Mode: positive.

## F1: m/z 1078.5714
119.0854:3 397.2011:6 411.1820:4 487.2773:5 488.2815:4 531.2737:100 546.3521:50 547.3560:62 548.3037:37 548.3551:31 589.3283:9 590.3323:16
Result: Best ion formula, uncertain: C66H80NO12+. This ion alone may not settle the call. Much of the strong signal is not assigned to this ion. Eluted at 131 s.

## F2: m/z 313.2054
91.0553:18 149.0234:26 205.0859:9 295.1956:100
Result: Losses from the precursor: H2O to 295.1956. Low-mass fragments fit 91.0553 C7H7+. Eluted at 131 s.

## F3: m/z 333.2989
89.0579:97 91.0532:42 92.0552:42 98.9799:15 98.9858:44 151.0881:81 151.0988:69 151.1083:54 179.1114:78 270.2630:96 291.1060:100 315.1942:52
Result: Ion formula C19H41O4+; adduct and structure open. A better scan would help confirm this. Eluted at 131 s.

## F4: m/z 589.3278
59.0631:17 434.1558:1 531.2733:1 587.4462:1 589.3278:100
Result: Best ion formula, uncertain: C35H45N2O6+. This ion alone may not settle the call. Eluted at 133 s.

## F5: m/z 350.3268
89.0609:24 133.0868:7 151.0968:100[C6H15O4+] 333.3028:35[C19H41O4+ (loss of NH3)] 350.3291:31[precursor]
Result: [M+NH4]+ of C19H40O4; a weak lead is 2-[2-(2-tridecoxyethoxy)ethoxy]ethanol, CCCCCCCCCCCCCOCCOCCOCCO or something close to it. Likely class: Organooxygen compounds. (p = 0.51). Eluted at 134 s.
Chance of each structure for C19H40O4 [M+NH4]+: 2-[2-(2-tridecoxyethoxy)ethoxy]ethanol, CCCCCCCCCCCCCOCCOCCOCCO 0.51; other 0.49

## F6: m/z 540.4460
89.0607:4 133.0864:8 177.1125:5 221.1379:1 239.1479:1 283.1746:1 327.2028:34[C14H31O8+] 480.2056:2 523.4225:13[C28H59O8+ (loss of NH3)] 540.4491:100[precursor]
Result: Ion C28H62NO8+, likely [M+NH4]+ of C28H58O8; structure open. (p = 0.87). Eluted at 148 s.
Chance of each structure for C28H58O8 [M+NH4]+: CCCCCCCCCCCCCCOCCOCCOCCOCCOCCOCCOCCO 0.26; CCCCCCCCCCCCC(C)OCCOCCOCCOCCOCCOCCOCCO (in silico) 0.06; other 0.68

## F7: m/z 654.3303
337.0258:3 393.0881:4 525.1824:12[C25H35O8P2+] 581.2441:34[C29H43O8P2+ (loss of C4H11N)] 637.3064:100[C33H51O8P2+ (loss of NH3)] 654.3334:15[precursor]
Result: Best ion formula, uncertain: C33H54NO8P2+. (p = 0.51). Eluted at 151 s.
Chance of each structure for C33H50O8P2 [M+NH4]+: CC(C)(C)c1ccc(OP2(=O)OCC3(CO2)COP(=O)(Oc2ccc(C(C)(C)C)cc2C(C)(C)C)OC3)c(C(C)(C)C)c1 0.38; other 0.62

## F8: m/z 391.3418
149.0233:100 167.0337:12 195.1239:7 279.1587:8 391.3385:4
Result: Ion formula C22H47O5+; adduct and structure open. This ion alone may not settle the call. Eluted at 154 s.

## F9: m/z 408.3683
89.0614:17 133.0864:17 149.0235:4 151.0972:5[C6H15O4+] 177.1126:6 195.1233:100[C8H19O5+] 391.3436:70[C22H47O5+ (loss of NH3)] 408.3687:58[precursor]
Result: [M+NH4]+ of C22H46O5; a weak lead is 2-[2-[2-(2-tetradecoxyethoxy)ethoxy]ethoxy]ethanol, CCCCCCCCCCCCCCOCCOCCOCCOCCO or something close to it. Likely class: Organooxygen compounds. (p = 0.51). Eluted at 154 s.
Chance of each structure for C22H46O5 [M+NH4]+: 2-[2-[2-(2-tetradecoxyethoxy)ethoxy]ethoxy]ethanol, CCCCCCCCCCCCCCOCCOCCOCCOCCO 0.51; other 0.49

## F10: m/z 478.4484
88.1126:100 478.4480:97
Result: Low-mass fragments fit 88.1126 C5H14N+. Eluted at 155 s.

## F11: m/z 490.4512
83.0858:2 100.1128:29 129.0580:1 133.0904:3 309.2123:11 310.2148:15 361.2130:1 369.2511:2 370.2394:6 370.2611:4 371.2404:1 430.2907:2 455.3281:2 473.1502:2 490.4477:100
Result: Low-mass fragments fit 100.1128 C6H14N+, 83.0858 C6H11+. Eluted at 155 s.

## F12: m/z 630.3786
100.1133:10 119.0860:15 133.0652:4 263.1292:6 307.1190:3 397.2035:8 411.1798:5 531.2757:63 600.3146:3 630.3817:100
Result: Low-mass fragments fit 119.0860 C9H11+, 100.1133 C6H14N+. Formula candidates: C39H52NO6+, score 0.18; C32H57NO9P+, score 0.11. Eluted at 155 s.

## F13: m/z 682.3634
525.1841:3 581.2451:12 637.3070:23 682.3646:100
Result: Losses from the precursor: C2H7N to 637.3070. Formula candidates: C31H56NO15+, score 0.29. Eluted at 156 s.

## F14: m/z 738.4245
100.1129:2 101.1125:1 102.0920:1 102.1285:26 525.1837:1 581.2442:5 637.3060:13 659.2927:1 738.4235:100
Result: Low-mass fragments fit 102.1285 C6H16N+, 100.1129 C6H14N+. Formula candidates: C35H64NO15+, score 0.23. Eluted at 156 s.

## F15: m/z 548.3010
119.0859:29[C9H11+] 133.0651:7[C9H9O+] 263.1281:9[C15H19O4+] 307.1192:3 397.2035:11[C24H29O5+] 411.1802:5[C24H27O6+] 531.2751:100[C33H39O6+ (loss of NH3)] 548.3006:8[precursor]
Result: Ion C33H42NO6+, likely [M+NH4]+ of C33H38O6; structure open. (p = 0.90). Eluted at 157 s.

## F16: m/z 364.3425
89.0607:23 133.0853:8 151.0969:100[C6H15O4+] 347.3170:38[C20H43O4+ (loss of NH3)] 364.3431:39[precursor]
Result: [M+NH4]+ of C20H42O4; probably 2-[2-(2-tetradecoxyethoxy)ethoxy]ethanol, CCCCCCCCCCCCCCOCCOCCOCCO or a near isomer. Likely class: Organooxygen compounds. (p = 0.72). Eluted at 159 s.
Chance of each structure for C20H42O4 [M+NH4]+: 2-[2-(2-tetradecoxyethoxy)ethoxy]ethanol, CCCCCCCCCCCCCCOCCOCCOCCO 0.72; other 0.28

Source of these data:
Organism: Rattus norvegicus
Sample metadata: sex: Male; method: RP LC-QTOF; treatment: untrained control; time: 4 week of age; material: plasma; strain: low capacity runner (LCR)
Data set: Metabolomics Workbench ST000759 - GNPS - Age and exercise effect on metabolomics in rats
